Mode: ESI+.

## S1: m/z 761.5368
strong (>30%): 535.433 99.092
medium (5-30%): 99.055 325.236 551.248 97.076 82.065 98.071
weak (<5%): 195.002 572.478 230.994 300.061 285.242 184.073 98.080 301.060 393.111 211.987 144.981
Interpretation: Low-mass fragments fit 99.092 C5H11N2+, 99.055 C4H7N2O+, 98.071 C4H8N3+, 97.076 C5H9N2+, 82.065 C5H8N+. Retention time: 785 s.

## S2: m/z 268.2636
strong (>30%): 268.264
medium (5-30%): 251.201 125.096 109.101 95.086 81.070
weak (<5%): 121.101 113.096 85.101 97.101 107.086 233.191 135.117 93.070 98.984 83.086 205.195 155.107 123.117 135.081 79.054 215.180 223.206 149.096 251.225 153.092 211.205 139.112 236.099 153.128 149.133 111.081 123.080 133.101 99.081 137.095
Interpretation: Composition C17H34NO+; not identified further. Another ion of the same compound would help confirm this. Confidence 0.97. Retention time: 580 s.
Peak formulas, by exact mass: m/z 79.054 C6H7+ (loss of C11H27NO) | m/z 81.070 C6H9+ (loss of C11H25NO) | m/z 83.086 C6H11+ (loss of C11H23NO) | m/z 85.101 C6H13+ (loss of C11H21NO) | m/z 93.070 C7H9+ (loss of C10H25NO) | m/z 95.086 C7H11+ (loss of C10H23NO) | m/z 97.101 C7H13+ (loss of C10H21NO) | m/z 99.081 C6H11O+ (loss of C11H23N) | m/z 107.086 C8H11+ (loss of C9H23NO) | m/z 109.101 C8H13+ (loss of C9H21NO) | m/z 111.081 C7H11O+ (loss of C10H23N) | m/z 113.096 C7H13O+ (loss of C10H21N) | m/z 121.101 C9H13+ (loss of C8H21NO) | m/z 123.080 C8H11O+ (loss of C9H23N) | m/z 123.117 C9H15+ (loss of C8H19NO) | m/z 125.096 C8H13O+ (loss of C9H21N) | m/z 133.101 C10H13+ (loss of C7H21NO) | m/z 135.117 C10H15+ (loss of C7H19NO) | m/z 137.095 C9H13O+ (loss of C8H21N) | m/z 139.112 C9H15O+ (loss of C8H19N) | m/z 153.128 C10H17O+ (loss of C7H17N) | m/z 205.195 C15H25+ (loss of C2H9NO) | m/z 211.205 C14H27O+ (loss of C3H7N) | m/z 223.206 C15H27O+ (loss of C2H7N) | m/z 268.264 precursor

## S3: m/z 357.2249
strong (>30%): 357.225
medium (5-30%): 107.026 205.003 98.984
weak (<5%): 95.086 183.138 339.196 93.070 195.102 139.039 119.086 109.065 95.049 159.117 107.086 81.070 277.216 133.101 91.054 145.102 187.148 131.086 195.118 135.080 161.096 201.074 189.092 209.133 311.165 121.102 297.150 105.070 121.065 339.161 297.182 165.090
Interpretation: Ion C17H34NaO6+, likely [M+Na]+ of C17H34O6; structure open. Another ion of the same compound would help confirm this. Confidence 0.92. Retention time: 533 s.
Peak formulas, by exact mass: m/z 81.070 C6H9+ | m/z 91.054 C7H7+ | m/z 93.070 C7H9+ | m/z 95.049 C6H7O+ | m/z 95.086 C7H11+ | m/z 105.070 C8H9+ | m/z 107.086 C8H11+ | m/z 109.065 C7H9O+ | m/z 119.086 C9H11+ | m/z 121.065 C8H9O+ | m/z 121.102 C9H13+ | m/z 131.086 C10H11+ | m/z 133.101 C10H13+ | m/z 135.080 C9H11O+ | m/z 139.039 C7H7O3+ | m/z 145.102 C11H13+ | m/z 159.117 C12H15+ (loss of C5H19NaO6) | m/z 161.096 C11H13O+ (loss of C6H21NaO5) | m/z 165.090 C10H13O2+ (loss of C7H21NaO4) | m/z 183.138 C11H19O2+ (loss of C6H15NaO4) | m/z 187.148 C14H19+ (loss of C3H15NaO6) | m/z 195.102 C11H15O3+ (loss of C6H19NaO3) | m/z 201.074 C7H14NaO5+ (loss of C10H20O) | m/z 357.225 precursor

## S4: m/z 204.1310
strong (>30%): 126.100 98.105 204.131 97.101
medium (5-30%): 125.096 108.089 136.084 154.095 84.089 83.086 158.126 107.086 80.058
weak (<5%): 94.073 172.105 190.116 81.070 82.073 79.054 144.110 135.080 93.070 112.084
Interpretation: Composition C10H19O4+; not identified further. The selected precursor is its M+1 isotope peak. Retention time: 556 s.

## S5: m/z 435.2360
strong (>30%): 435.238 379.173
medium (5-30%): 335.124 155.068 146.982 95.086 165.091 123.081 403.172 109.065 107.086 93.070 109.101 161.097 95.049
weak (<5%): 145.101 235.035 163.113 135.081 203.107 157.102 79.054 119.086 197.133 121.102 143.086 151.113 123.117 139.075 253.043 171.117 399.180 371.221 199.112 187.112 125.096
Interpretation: Mass differences fit C4H8 to 379.173. Low-mass fragments fit 171.117 C13H15+, 145.101 C11H13+, 143.086 C11H11+, 135.081 C9H11O+, 125.096 C8H13O+, 123.117 C9H15+, 123.081 C8H11O+, 121.102 C9H13+, 119.086 C9H11+, 109.101 C8H13+, 109.065 C7H9O+, 107.086 C8H11+, 95.086 C7H11+, 95.049 C6H7O+, 93.070 C7H9+, 79.054 C6H7+. Retention time: 564 s.

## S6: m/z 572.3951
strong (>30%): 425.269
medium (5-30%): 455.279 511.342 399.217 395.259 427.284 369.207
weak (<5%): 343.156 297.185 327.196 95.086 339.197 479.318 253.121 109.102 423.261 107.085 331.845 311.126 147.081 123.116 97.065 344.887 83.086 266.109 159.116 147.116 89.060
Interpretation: Best ion formula, uncertain: C34H54NO6+. Confidence 0.58. Retention time: 670 s.
Peak formulas, by exact mass: m/z 297.185 C20H25O2+ | m/z 327.196 C21H27O3+ | m/z 369.207 C23H29O4+ | m/z 395.259 C26H35O3+ (loss of C8H19NO3) | m/z 399.217 C24H31O5+ (loss of C10H23NO) | m/z 425.269 C27H37O4+ (loss of C7H17NO2) | m/z 427.284 C27H39O4+ (loss of C7H15NO2) | m/z 455.279 C28H39O5+ (loss of C6H15NO) | m/z 511.342 C32H47O5+ (loss of C2H7NO)

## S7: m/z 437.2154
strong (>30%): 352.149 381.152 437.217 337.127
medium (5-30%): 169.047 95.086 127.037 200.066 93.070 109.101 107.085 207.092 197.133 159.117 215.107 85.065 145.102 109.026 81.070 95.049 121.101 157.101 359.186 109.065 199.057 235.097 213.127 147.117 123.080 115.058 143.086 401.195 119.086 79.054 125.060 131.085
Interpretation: Mass differences fit C4H8 to 381.152. Low-mass fragments fit 159.117 C12H15+, 157.101 C12H13+, 147.117 C11H15+, 143.086 C11H11+, 131.085 C10H11+, 125.060 C7H9O2+, 123.080 C8H11O+, 121.101 C9H13+, 119.086 C9H11+, 109.101 C8H13+, 109.065 C7H9O+, 107.085 C8H11+, 95.086 C7H11+, 95.049 C6H7O+, 93.070 C7H9+, 85.065 C5H9O+, 81.070 C6H9+, 79.054 C6H7+. Retention time: 523 s.

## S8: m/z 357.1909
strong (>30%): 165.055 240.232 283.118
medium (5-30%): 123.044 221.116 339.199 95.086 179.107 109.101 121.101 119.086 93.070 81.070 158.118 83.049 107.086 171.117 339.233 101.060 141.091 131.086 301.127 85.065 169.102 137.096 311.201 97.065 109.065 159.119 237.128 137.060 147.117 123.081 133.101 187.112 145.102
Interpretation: Low-mass fragments fit 158.118 C8H16NO2+, 147.117 C11H15+, 145.102 C11H13+, 137.096 C9H13O+, 133.101 C10H13+, 123.081 C8H11O+, 123.044 C7H7O2+, 121.101 C9H13+, 119.086 C9H11+, 109.101 C8H13+, 109.065 C7H9O+, 107.086 C8H11+, 101.060 C5H9O2+, 97.065 C6H9O+, 95.086 C7H11+, 93.070 C7H9+, 85.065 C5H9O+, 83.049 C5H7O+, 81.070 C6H9+. Retention time: 565 s.

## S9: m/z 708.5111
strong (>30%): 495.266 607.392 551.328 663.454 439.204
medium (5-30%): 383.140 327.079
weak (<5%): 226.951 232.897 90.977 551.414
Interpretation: Mass differences fit C2H7N to 663.454. Formula candidates: C44H71NO4P+, score 0.19. Retention time: 786 s.

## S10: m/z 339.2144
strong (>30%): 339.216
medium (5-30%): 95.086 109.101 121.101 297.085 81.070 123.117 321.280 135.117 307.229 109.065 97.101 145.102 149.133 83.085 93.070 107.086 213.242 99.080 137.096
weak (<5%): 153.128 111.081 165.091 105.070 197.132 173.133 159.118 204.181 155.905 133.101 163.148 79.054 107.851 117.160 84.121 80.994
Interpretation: Ion C17H32NaO5+, likely [M+Na]+ of C17H32O5; structure open. Another ion of the same compound would help confirm this. Confidence 0.84. Retention time: 660 s.
Peak formulas, by exact mass: m/z 79.054 C6H7+ | m/z 80.994 C2H2NaO2+ | m/z 81.070 C6H9+ | m/z 83.085 C6H11+ | m/z 93.070 C7H9+ | m/z 95.086 C7H11+ | m/z 97.101 C7H13+ | m/z 99.080 C6H11O+ | m/z 105.070 C8H9+ | m/z 107.086 C8H11+ | m/z 109.065 C7H9O+ | m/z 109.101 C8H13+ | m/z 111.081 C7H11O+ | m/z 121.101 C9H13+ | m/z 123.117 C9H15+ | m/z 133.101 C10H13+ | m/z 135.117 C10H15+ | m/z 137.096 C9H13O+ | m/z 145.102 C11H13+ (loss of C6H19NaO5) | m/z 149.133 C11H17+ (loss of C6H15NaO5) | m/z 153.128 C10H17O+ (loss of C7H15NaO4) | m/z 163.148 C12H19+ (loss of C5H13NaO5) | m/z 165.091 C10H13O2+ (loss of C7H19NaO3) | m/z 173.133 C13H17+ (loss of C4H15NaO5) | m/z 197.132 C15H17+ (loss of C2H15NaO5) | m/z 339.216 precursor

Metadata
Source given for the study: environmental samples
Mass spectrometer: Q Exactive
Material: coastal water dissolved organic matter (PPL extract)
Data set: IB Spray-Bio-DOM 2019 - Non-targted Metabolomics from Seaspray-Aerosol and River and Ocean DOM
